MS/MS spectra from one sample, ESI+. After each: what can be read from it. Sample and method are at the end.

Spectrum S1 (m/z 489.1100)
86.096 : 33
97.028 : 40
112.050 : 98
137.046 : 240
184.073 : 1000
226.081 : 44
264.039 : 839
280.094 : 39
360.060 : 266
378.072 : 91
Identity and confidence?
By mass alone: 137.046 C5H5N4O+, 112.050 C4H6N3O+. Observed at 19 s.

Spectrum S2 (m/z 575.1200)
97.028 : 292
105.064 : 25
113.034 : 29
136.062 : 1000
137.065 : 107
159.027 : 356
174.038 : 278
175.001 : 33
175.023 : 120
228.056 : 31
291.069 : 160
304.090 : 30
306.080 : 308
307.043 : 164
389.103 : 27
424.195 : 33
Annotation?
By mass alone: 136.062 C5H6N5+, 97.028 C5H5O2+. Often a marker: 136.062 (protonated adenine); isomers are possible. Observed at 24 s.

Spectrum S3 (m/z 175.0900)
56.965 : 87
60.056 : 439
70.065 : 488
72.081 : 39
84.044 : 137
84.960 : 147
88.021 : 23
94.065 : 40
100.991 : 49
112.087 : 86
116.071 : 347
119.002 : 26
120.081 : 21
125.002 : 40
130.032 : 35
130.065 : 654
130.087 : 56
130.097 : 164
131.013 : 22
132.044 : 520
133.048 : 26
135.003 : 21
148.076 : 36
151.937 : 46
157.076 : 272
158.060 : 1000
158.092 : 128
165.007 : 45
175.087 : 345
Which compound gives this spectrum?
By mass alone: 112.087 C5H10N3+, 84.044 C4H6NO+, 70.065 C4H8N+. Often a marker: 70.065 (proline immonium); isomers are possible. Observed at 26 s.

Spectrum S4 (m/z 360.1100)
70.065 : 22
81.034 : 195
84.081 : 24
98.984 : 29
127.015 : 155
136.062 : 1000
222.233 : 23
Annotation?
By mass alone: 136.062 C5H6N5+, 81.034 C5H5O+. Often a marker: 136.062 (protonated adenine); isomers are possible. Observed at 27 s.

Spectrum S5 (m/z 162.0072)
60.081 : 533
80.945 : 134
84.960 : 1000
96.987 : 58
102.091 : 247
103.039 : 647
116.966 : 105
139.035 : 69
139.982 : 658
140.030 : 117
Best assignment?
Reads as metal adduct ion. Observed at 49 s.

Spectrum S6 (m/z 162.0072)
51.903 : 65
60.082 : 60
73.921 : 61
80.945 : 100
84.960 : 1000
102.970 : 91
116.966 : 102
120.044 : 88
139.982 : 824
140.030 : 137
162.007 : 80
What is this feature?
Reads as inorganic or metal-containing ion. Observed at 110 s.

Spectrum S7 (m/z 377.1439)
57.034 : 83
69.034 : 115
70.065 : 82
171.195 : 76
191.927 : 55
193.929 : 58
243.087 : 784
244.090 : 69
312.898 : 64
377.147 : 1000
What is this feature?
Likely Riboflavin, Cc1cc2nc3c(=O)[nH]c(=O)nc-3n(CC(O)C(O)C(O)CO)c2cc1C (C17H20N4O6, [M+H]+). Likely class: Pteridines and derivatives. Observed at 151 s.
Peak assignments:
  377.147: C17H21N4O6+ (precursor)
  243.087: C12H11N4O2+ (loss of C5H10O4)
  70.065: C4H8N+
  69.034: C4H5O+
  57.034: C3H5O+
Chance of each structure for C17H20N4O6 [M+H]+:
  Riboflavin, Cc1cc2nc3c(=O)[nH]c(=O)nc-3n(CC(O)C(O)C(O)CO)c2cc1C, p=86%
  other, p=14%

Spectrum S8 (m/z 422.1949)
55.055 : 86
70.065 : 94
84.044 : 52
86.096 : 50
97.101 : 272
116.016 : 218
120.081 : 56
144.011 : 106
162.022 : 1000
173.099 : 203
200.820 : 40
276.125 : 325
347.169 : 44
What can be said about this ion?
Ion C17H32N3O7S+, likely [M+H]+ of C17H31N3O7S; structure open. Likely class: Carboxylic acids and derivatives. Observed at 166 s.
Peak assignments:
  276.125: C12H22NO4S+ (loss of C5H10N2O3)
  173.099: C9H17OS+
  162.022: C5H8NO3S+
  144.011: C5H6NO2S+
  120.081: C8H10N+
  116.016: C4H6NOS+
  97.101: C7H13+
  86.096: C5H12N+
  84.044: C4H6NO+
  70.065: C4H8N+
  55.055: C4H7+
Chance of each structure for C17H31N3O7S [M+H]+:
  CCCCC(CCO)SCC(NC(=O)CCC(N)C(=O)O)C(=O)NCC(=O)O (in silico), p=10%
  CCCC(C)(CCO)SCC(NC(=O)CCC(N)C(=O)O)C(=O)NCC(=O)O, p=8%
  CCCCCC(CO)SCC(NC(=O)CCC(N)C(=O)O)C(=O)NCC(=O)O (in silico), p=6%
  CCCCCC(O)CSCC(NC(=O)CCC(N)C(=O)O)C(=O)NCC(=O)O (in silico), p=5%
  other, p=71%

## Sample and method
Species: Mus musculus
Mass spectrometer: Q Exactive
Preparation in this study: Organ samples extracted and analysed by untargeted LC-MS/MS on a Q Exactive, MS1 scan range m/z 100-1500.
Sample: sex: female; material: thymus
Title: ABX 3D Mouse Plates 22-28
Keywords: 3DMouse
